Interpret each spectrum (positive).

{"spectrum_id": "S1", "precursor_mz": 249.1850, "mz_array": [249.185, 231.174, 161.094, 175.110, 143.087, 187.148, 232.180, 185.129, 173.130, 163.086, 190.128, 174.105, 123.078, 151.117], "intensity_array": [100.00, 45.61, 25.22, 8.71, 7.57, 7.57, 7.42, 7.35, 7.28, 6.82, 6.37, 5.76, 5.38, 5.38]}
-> Ion formula C16H25O2+; adduct and structure open. Elutes at 5.1 min.

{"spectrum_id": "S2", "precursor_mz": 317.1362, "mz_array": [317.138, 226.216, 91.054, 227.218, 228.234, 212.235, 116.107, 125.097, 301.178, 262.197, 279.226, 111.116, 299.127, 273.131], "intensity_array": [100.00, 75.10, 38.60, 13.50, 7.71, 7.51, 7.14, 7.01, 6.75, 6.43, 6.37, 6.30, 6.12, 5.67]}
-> By mass alone: 91.054 C7H7+. Commonly read as 91.054 (benzyl or tropylium), though other structures fit. Elutes at 5.1 min.

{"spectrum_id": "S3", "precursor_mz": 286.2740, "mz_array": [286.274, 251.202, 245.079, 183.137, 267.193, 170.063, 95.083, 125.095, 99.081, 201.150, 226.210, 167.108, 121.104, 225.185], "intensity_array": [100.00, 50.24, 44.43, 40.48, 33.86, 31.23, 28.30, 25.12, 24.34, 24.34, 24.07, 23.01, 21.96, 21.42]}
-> Tentative composition C17H36NO2+. Some main peaks are unassigned, so the spectrum may be mixed. Elutes at 5.0 min.

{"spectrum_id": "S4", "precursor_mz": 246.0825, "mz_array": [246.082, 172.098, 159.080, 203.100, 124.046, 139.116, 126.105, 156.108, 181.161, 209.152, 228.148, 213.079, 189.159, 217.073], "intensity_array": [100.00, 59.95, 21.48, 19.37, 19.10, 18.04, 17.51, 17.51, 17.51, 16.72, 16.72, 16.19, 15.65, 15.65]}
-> Not annotated. Elutes at 5.0 min.

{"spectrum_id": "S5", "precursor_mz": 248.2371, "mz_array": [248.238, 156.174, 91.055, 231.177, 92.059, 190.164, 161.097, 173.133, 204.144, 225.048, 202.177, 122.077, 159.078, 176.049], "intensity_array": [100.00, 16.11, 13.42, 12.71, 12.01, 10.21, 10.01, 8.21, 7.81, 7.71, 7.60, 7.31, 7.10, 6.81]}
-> Tentative composition C17H30N+. Elutes at 5.1 min.

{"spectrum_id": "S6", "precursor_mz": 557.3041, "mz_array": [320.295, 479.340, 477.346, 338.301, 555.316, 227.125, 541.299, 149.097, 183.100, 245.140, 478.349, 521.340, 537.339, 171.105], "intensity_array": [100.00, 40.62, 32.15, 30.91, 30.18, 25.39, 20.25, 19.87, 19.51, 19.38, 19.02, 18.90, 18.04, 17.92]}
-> Neutral losses: SO3 to 477.346. By mass alone: 149.097 C10H13O+. Elutes at 5.1 min.

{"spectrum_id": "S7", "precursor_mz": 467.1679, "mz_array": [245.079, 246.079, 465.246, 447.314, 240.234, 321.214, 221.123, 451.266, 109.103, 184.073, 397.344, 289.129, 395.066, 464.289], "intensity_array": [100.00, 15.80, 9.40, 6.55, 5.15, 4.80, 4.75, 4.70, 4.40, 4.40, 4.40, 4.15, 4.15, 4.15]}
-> Tentative composition C24H28NaO8+. (p = 0.78). Elutes at 5.0 min.
Peaks:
m/z 289.129 C13H21O7+ (C11H7NaO lost)
m/z 245.079 C12H14NaO4+

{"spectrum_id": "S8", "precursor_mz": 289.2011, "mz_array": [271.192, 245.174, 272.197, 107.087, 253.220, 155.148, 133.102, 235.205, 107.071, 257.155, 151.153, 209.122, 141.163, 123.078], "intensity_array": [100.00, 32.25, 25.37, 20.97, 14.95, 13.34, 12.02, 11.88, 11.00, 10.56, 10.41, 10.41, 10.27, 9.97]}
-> Tentative composition C15H29O5+. This spectrum alone may not be enough to confirm it. (p = 0.59). Elutes at 5.0 min.
Peaks:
m/z 271.192 C15H27O4+ (H2O lost)
m/z 245.174 C13H25O4+ (C2H4O lost)
m/z 141.163 C10H21+ (C5H8O5 lost)

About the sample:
Listed for the study as a whole: Homo sapiens, environmental samples
Mass spectrometer: maXis
Preparation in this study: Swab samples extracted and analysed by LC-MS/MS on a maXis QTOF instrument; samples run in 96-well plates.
Material: house floor surface
Study: Amazon skin and environmental samples
